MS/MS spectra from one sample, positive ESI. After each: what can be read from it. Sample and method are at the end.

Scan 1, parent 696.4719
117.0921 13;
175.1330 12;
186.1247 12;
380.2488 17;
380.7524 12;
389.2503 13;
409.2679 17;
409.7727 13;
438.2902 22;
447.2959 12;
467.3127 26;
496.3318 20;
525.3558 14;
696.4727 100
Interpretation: Tentative formulas, best first: C38H66NO10+ (82% of fragment height). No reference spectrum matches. Retention 11.4 min.

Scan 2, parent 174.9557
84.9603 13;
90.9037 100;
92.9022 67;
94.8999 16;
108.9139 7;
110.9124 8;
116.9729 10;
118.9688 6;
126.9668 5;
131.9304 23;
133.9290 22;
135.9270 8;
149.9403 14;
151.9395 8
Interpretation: Likely inorganic or metal-containing ion. (p = 0.80). Retention 12.2 min.

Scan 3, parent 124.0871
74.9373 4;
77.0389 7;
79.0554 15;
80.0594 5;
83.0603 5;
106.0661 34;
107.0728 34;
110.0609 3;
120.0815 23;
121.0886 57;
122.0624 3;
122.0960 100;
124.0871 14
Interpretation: Ion formula probably C6H10N3+. Possibly formed in the source. Much of the strong signal is not assigned to this ion. Retention 12.2 min.

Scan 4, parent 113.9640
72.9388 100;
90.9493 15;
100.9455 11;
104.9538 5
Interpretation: Likely inorganic or metal-containing ion. (p = 0.80). Retention 12.3 min.

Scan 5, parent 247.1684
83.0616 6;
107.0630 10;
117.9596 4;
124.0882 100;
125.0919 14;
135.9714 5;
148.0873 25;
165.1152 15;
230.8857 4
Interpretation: Ion formula probably C12H19N6+. (p = 0.74). Retention 10.9 min.
Peak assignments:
- 165.1152 C8H13N4+
- 148.0873 C8H10N3+
- 124.0882 C6H10N3+
- 83.0616 C4H7N2+

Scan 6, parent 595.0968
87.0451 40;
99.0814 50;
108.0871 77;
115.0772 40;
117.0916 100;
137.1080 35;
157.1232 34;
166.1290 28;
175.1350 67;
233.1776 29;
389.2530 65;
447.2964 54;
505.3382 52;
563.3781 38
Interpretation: Fragments with one fitting formula: 87.0451 C4H7O2+. No confident formula. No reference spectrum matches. Retention 10.3 min.

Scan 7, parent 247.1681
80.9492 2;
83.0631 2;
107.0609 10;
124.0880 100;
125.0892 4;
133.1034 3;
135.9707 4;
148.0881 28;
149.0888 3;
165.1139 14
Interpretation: Ion formula probably C12H19N6+. (p = 0.74). Retention 11.4 min.
Peak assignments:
- 165.1139 C8H13N4+
- 148.0881 C8H10N3+
- 124.0880 C6H10N3+
- 107.0609 C6H7N2+

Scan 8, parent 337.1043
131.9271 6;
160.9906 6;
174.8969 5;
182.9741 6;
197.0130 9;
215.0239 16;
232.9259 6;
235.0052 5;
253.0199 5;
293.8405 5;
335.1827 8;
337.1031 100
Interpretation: Ion formula probably C18H18NaO5+. This ion alone may not settle the call. Retention 12.4 min.

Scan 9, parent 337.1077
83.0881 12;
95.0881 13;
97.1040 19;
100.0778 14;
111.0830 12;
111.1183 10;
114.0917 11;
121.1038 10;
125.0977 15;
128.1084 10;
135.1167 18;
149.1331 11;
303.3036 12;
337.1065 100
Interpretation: Fragments with one fitting formula: 111.1183 C8H15+, 100.0778 C5H10NO+. No confident formula. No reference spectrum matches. Retention 10.8 min.

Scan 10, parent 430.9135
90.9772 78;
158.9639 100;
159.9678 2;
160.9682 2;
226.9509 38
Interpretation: Likely inorganic or metal-containing ion. (p = 0.80). Retention 12.1 min.

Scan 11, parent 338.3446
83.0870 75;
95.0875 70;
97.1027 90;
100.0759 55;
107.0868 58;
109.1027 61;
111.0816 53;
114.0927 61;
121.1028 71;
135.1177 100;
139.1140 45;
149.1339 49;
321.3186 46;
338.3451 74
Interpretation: Ion C22H44NO+, likely [M+H]+ of C22H43NO; structure open. (p = 0.97). Retention 10.3 min.
Peak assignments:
- 338.3451 C22H44NO+ precursor
- 321.3186 C22H41O+
- 149.1339 C11H17+
- 139.1140 C9H15O+
- 135.1177 C10H15+
- 121.1028 C9H13+
- 114.0927 C6H12NO+
- 111.0816 C7H11O+
- 109.1027 C8H13+
- 107.0868 C8H11+
- 100.0759 C5H10NO+
- 97.1027 C7H13+
- 95.0875 C7H11+
- 83.0870 C6H11+

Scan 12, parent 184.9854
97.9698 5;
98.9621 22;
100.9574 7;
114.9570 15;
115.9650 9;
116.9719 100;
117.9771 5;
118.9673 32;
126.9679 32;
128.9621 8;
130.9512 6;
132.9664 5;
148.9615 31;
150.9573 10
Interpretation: Likely inorganic or metal-containing ion. (p = 0.80). Retention 12.2 min.

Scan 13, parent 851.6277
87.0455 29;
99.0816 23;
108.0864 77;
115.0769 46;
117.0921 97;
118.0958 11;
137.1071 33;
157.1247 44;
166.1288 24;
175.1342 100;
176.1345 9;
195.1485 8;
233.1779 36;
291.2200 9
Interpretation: Fragments with one fitting formula: 157.1247 C9H17O2+, 87.0455 C4H7O2+. No confident formula. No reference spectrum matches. Retention 10.1 min.

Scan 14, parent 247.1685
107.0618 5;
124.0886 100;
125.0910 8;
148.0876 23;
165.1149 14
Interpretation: Ion formula probably C12H19N6+. (p = 0.74). Retention 9.9 min.
Peak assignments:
- 165.1149 C8H13N4+
- 148.0876 C8H10N3+
- 124.0886 C6H10N3+
- 107.0618 C6H7N2+

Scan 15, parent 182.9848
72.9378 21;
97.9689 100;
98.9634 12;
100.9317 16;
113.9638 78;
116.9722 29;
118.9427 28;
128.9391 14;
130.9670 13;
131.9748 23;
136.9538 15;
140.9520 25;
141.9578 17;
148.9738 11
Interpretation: Likely inorganic or metal-containing ion. (p = 0.80). Retention 12.3 min.

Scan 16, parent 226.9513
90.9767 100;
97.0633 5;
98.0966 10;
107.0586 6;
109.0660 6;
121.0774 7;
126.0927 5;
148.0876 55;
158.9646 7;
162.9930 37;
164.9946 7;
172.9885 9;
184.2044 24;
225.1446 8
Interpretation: Probably not a sample metabolite as such: salt cluster ion, C3HO4F3Na3+. (p = 0.94). Retention 12.1 min.

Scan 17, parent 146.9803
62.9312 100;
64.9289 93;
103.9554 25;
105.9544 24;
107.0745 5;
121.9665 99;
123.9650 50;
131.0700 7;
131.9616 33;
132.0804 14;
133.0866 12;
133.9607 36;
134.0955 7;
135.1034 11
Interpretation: Likely inorganic or metal-containing ion. (p = 0.80). Retention 12.1 min.

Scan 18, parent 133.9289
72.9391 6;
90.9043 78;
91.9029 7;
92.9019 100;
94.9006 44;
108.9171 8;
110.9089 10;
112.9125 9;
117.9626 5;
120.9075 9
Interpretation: Likely inorganic or metal-containing ion. (p = 0.80). Retention 12.2 min.

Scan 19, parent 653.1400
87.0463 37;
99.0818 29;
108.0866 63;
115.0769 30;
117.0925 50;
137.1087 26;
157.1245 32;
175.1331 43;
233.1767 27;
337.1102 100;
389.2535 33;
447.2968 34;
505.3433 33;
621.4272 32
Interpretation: Fragments with one fitting formula: 157.1245 C9H17O2+, 137.1087 C8H13N2+, 87.0463 C4H7O2+. Tentative formulas, best first: C29H31BrClN8O3+ (77% of fragment height). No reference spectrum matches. Retention 11.0 min.

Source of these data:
Acquired on: maXis
Run details: material: swab
Data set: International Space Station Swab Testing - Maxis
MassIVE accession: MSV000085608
